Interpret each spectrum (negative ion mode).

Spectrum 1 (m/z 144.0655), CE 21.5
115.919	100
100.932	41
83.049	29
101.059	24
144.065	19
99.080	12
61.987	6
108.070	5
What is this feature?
Likely inorganic or metal-containing ion. Estimated probability 0.80. Elutes at 2145 s.

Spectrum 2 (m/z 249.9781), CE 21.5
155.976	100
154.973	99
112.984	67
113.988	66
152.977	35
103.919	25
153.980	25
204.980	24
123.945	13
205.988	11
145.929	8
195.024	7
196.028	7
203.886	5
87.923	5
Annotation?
Likely inorganic or metal-containing ion. Estimated probability 0.80. The spectrum may be mixed. Elutes at 2145 s.

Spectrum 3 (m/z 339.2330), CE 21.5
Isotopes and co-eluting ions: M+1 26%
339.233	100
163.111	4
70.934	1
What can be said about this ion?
Composition C23H31O2-; not identified further. This scan alone may not settle the call. Elutes at 2146 s.

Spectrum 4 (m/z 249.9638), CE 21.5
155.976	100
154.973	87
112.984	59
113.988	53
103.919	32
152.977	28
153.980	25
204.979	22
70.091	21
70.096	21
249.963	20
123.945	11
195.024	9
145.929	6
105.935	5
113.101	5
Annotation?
Likely inorganic or metal-containing ion. Estimated probability 0.80. The spectrum may be mixed. Elutes at 2145 s.

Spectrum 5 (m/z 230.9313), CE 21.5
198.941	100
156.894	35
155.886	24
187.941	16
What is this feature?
Likely inorganic or metal-containing ion. Estimated probability 0.80. Elutes at 2146 s.

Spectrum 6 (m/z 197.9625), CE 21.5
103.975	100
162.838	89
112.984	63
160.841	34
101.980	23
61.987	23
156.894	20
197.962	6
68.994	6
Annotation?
Likely inorganic or metal-containing ion. Estimated probability 0.80. The spectrum may be mixed. Elutes at 2146 s.

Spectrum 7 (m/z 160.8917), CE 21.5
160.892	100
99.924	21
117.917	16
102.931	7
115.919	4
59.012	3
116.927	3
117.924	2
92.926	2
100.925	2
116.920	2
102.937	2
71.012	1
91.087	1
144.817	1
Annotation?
Likely inorganic or metal-containing ion. Estimated probability 0.80. The spectrum may be mixed. Elutes at 2143 s.

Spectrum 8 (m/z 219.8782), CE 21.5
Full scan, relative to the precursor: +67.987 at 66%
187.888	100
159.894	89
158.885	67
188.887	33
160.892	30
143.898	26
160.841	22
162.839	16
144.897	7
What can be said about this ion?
Likely inorganic or metal-containing ion. Estimated probability 0.80. Elutes at 2144 s.

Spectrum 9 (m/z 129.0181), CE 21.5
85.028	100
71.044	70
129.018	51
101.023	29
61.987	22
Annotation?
Likely inorganic or metal-containing ion. This scan alone may not settle the call. Estimated probability 0.78. The spectrum may be mixed. Elutes at 2143 s.

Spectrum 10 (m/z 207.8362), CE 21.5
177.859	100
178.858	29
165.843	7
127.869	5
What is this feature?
Likely inorganic or metal-containing ion. Estimated probability 0.80. The spectrum may be mixed. Elutes at 2143 s.

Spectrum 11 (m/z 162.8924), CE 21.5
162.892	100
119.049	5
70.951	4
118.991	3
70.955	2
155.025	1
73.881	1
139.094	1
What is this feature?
Likely inorganic or metal-containing ion. This scan alone may not settle the call. Estimated probability 0.78. Elutes at 2146 s.

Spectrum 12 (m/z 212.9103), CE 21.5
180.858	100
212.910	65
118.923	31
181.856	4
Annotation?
Likely inorganic or metal-containing ion. Estimated probability 0.80. The spectrum may be mixed. Elutes at 2145 s.

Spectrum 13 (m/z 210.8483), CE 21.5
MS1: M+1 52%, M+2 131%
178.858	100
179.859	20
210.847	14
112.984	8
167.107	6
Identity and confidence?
Likely inorganic or metal-containing ion. Estimated probability 0.80. Elutes at 2143 s.

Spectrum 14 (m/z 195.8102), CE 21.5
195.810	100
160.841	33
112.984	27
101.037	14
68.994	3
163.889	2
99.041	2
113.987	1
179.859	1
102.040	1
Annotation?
Likely inorganic or metal-containing ion. Estimated probability 0.80. Elutes at 2144 s.

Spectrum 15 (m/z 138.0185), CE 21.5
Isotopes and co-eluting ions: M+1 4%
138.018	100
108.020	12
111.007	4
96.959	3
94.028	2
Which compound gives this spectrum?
Likely inorganic or metal-containing ion. This scan alone may not settle the call. Estimated probability 0.78. Elutes at 2144 s.

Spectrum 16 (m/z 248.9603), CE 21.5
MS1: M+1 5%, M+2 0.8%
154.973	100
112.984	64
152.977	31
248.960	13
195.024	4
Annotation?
Likely inorganic or metal-containing ion. Estimated probability 0.80. Elutes at 2147 s.

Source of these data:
Sample origin: Solanum lycopersicum
Instrument: Thermo Q Exactive Plus Orbitrap
Preparation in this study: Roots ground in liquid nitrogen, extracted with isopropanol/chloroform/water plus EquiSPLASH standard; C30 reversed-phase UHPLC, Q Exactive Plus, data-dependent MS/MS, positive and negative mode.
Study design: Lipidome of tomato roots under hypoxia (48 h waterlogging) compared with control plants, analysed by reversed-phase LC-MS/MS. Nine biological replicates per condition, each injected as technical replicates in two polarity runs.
This injection: extract: isopropanol/chloroform/methanol lipid extraction; material: roots; method: C30 reversed phase, negative mode; treatment: hypoxia (48 h waterlogging); strain: Moneymaker
Dataset: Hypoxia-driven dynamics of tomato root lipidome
